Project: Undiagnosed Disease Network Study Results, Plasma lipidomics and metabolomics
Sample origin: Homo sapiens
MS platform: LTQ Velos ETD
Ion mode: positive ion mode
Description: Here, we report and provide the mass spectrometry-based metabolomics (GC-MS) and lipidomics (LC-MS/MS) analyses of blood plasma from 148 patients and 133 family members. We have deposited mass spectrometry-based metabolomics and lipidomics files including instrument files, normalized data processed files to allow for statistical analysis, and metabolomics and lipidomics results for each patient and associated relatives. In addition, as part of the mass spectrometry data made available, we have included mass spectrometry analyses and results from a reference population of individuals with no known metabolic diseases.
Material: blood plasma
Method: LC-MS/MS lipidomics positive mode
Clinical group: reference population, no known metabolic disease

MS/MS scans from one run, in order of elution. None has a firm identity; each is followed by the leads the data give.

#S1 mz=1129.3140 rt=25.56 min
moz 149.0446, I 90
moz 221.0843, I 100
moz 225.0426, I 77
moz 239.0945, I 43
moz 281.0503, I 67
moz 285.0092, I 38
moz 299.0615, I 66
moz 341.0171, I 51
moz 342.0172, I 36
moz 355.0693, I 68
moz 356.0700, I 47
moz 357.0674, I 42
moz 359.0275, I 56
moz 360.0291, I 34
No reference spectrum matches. No formula scored well.

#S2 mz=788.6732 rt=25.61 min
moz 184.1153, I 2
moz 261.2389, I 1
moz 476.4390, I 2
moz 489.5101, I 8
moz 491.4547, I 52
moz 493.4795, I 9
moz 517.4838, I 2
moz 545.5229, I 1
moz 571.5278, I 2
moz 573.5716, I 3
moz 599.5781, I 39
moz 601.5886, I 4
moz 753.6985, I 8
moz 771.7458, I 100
Best ion formula, uncertain: C49H90NO6+. A better scan would help confirm this. Some main peaks are unassigned, so the spectrum may be mixed.

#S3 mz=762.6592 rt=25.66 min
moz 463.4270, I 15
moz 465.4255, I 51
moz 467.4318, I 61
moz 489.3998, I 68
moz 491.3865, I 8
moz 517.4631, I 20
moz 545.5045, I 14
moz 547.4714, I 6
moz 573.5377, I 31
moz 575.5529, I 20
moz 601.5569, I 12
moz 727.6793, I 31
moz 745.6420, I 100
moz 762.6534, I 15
Best ion formula, uncertain: C47H88NO6+. A better scan would help confirm this.

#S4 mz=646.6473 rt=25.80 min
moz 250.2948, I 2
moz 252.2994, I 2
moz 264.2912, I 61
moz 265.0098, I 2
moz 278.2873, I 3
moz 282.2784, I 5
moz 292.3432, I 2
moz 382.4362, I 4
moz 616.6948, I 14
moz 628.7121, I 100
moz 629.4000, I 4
The ion is C43H84NO2+. A better scan would help confirm this. Some main peaks are unassigned, so the spectrum may be mixed.

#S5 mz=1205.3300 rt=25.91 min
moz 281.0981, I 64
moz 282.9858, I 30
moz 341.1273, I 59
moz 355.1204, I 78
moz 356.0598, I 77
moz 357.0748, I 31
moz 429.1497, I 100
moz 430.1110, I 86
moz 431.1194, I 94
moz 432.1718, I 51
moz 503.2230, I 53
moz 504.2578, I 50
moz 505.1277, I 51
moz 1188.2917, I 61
Reads as siloxane background ion. A better scan would help confirm this.

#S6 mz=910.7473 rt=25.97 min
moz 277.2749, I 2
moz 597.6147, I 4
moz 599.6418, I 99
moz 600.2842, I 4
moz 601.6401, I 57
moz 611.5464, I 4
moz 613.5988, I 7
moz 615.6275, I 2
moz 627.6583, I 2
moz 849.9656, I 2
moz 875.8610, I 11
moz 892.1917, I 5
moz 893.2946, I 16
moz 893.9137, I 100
Best ion formula, uncertain: C57H100NO7+. A better scan would help confirm this.

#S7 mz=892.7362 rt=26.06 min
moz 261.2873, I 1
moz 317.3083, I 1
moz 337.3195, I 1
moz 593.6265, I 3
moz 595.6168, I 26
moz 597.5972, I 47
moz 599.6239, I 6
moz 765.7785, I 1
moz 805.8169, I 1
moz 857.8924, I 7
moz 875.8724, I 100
The ion is C57H98NO6+. A better scan would help confirm this. Some main peaks are unassigned, so the spectrum may be mixed.

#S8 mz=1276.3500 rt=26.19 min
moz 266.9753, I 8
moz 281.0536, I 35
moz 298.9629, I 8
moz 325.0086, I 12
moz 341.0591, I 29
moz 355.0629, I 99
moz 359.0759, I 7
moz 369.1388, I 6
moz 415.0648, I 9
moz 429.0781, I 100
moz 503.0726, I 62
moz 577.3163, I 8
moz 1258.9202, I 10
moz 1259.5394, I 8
Reads as siloxane background ion. A better scan would help confirm this.

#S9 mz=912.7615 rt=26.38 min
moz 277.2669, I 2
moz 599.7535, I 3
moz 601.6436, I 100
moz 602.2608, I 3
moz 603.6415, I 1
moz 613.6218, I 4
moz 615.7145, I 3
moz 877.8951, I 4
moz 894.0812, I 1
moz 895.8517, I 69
Best ion formula, uncertain: C57H102NO7+. A better scan would help confirm this.

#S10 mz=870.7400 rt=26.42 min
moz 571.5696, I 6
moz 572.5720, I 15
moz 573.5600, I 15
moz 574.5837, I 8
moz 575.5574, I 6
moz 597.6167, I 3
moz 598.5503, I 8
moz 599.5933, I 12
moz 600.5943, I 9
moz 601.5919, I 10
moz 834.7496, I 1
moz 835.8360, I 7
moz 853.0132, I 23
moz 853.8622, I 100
Best ion formula, uncertain: C55H98NO6+. The selected precursor is its M+2 isotope peak.

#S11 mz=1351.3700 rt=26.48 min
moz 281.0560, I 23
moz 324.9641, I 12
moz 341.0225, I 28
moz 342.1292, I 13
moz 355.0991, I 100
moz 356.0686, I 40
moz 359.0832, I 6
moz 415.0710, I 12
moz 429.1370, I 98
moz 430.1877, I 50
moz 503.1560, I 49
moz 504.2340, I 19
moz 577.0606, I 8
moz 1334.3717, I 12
Reads as siloxane background ion. A better scan would help confirm this.

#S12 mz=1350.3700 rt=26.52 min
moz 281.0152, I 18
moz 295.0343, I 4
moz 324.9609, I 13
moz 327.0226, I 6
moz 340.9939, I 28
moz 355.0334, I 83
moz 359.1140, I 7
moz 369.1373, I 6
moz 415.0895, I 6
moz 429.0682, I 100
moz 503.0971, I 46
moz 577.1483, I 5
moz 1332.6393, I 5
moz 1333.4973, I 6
Reads as siloxane background ion. A better scan would help confirm this.

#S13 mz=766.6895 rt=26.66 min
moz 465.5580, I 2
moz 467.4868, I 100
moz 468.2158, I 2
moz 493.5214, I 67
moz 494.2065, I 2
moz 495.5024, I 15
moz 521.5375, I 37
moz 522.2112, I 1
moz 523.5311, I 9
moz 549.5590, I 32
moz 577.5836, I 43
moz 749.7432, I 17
The ion is C47H92NO6+. A better scan would help confirm this.

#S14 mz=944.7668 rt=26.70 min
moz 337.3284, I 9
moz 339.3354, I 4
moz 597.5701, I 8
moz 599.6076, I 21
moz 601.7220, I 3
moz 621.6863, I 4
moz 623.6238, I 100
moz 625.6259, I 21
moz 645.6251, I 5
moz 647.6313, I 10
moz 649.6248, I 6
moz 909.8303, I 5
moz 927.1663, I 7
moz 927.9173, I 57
Best ion formula, uncertain: C61H102NO6+.

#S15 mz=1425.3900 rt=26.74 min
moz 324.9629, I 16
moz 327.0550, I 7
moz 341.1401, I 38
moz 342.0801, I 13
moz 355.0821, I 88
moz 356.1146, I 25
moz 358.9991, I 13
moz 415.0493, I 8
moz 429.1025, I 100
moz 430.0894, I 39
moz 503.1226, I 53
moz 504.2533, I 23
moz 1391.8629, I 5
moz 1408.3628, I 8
Reads as siloxane background ion. A better scan would help confirm this.

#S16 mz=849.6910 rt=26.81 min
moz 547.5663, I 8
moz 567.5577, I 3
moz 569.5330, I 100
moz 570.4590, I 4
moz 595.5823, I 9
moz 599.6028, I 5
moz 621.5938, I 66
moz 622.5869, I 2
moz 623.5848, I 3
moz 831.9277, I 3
The ion is C53H94NaO6+. A better scan would help confirm this.

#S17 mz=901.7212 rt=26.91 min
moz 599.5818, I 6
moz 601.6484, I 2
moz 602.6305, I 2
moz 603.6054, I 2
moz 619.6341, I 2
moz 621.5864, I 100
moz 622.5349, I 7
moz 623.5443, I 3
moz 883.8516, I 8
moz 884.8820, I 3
The ion is C57H98NaO6+. A better scan would help confirm this.

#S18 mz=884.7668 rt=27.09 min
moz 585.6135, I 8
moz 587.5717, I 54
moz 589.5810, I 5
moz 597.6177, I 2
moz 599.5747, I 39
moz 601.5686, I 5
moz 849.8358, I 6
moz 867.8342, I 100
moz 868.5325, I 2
Best ion formula, uncertain: C56H102NO6+. Some main peaks are unassigned, so the spectrum may be mixed.

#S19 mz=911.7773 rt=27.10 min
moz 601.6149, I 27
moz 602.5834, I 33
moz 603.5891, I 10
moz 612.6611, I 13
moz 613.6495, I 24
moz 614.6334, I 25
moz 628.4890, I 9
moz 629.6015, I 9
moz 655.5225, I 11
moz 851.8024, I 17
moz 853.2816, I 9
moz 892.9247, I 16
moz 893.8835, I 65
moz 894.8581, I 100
Best ion formula, uncertain: C57H103N2O6+. Another ion of the same compound would help confirm this.

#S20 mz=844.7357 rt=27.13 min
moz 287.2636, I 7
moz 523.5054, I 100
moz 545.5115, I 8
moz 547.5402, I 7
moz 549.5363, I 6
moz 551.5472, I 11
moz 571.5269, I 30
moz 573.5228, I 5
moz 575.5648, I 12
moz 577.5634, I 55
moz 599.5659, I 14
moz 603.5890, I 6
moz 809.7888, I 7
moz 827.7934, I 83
Best ion formula, uncertain: C53H98NO6+. A better scan would help confirm this.

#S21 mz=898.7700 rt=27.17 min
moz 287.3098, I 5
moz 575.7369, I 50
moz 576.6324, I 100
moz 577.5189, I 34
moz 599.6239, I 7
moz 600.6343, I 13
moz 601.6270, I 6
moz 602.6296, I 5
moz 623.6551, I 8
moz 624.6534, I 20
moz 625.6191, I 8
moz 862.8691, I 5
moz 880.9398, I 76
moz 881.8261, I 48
Best ion formula, uncertain: C57H102NO6+. The selected precursor is its M+2 isotope peak.

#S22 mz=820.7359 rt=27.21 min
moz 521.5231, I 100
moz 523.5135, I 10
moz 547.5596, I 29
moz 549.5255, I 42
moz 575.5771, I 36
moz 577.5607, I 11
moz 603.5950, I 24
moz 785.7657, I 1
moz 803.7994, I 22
Best ion formula, uncertain: C51H98NO6+. Some main peaks are unassigned, so the spectrum may be mixed.

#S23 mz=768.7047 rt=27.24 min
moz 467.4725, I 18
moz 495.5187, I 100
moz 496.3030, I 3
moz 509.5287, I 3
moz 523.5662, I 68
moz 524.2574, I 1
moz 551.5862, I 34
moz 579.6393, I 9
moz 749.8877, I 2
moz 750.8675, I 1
Best ion formula, uncertain: C47H94NO6+. A better scan would help confirm this.

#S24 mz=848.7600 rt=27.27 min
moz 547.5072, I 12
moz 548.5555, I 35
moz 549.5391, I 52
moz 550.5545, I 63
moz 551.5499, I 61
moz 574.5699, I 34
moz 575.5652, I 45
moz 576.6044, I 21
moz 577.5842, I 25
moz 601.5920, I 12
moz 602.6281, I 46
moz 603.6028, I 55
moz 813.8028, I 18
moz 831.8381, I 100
Best ion formula, uncertain: C53H100NO6+. The selected precursor is its M+2 isotope peak.

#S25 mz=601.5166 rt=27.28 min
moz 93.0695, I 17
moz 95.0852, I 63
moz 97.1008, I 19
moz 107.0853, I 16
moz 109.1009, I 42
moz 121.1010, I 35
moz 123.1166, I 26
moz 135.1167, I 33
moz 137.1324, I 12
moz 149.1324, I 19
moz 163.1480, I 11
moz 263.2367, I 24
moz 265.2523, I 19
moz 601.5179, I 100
Best ion formula, uncertain: C39H69O4+.
Fragment ions: 601.5179 = C39H69O4+ (precursor); 265.2523 = C18H33O+; 263.2367 = C18H31O+; 163.1480 = C12H19+; 149.1324 = C11H17+; 137.1324 = C10H17+; 135.1167 = C10H15+; 123.1166 = C9H15+; 121.1010 = C9H13+; 109.1009 = C8H13+; 107.0853 = C8H11+; 97.1008 = C7H13+; 95.0852 = C7H11+; 93.0695 = C7H9+

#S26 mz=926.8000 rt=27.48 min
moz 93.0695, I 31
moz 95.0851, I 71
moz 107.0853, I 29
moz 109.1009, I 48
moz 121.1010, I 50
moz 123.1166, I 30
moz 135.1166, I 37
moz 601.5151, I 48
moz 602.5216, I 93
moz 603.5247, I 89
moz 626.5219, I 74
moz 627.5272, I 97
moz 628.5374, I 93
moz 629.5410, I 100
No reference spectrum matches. No formula scored well. Small ions: 135.1166 C10H15+, 123.1166 C9H15+, 121.1010 C9H13+, 109.1009 C8H13+, 107.0853 C8H11+, 95.0851 C7H11+, 93.0695 C7H9+.

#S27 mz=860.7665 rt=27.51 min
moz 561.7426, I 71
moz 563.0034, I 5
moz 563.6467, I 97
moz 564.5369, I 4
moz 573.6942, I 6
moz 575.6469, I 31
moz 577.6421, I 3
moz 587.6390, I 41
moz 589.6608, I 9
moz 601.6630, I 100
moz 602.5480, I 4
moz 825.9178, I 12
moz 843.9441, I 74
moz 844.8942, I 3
Best ion formula, uncertain: C54H102NO6+.
Fragment ions: 601.6630 = C43H85+; 575.6469 = C41H83+; 563.6467 = C40H83+

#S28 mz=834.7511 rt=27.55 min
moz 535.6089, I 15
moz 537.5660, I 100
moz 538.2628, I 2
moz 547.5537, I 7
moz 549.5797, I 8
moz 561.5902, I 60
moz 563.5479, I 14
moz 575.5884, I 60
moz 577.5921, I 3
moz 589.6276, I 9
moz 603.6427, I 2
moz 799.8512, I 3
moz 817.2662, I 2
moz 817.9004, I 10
Best ion formula, uncertain: C52H100NO6+. A better scan would help confirm this.

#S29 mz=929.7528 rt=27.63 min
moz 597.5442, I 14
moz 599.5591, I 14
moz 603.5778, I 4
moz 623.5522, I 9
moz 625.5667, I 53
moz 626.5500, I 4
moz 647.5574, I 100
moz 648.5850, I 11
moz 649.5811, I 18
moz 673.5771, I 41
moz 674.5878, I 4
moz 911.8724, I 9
Best ion formula, uncertain: C59H102NaO6+.
Fragment ions: 673.5771 = C43H77O5+; 599.5591 = C37H75O5+; 597.5442 = C37H73O5+
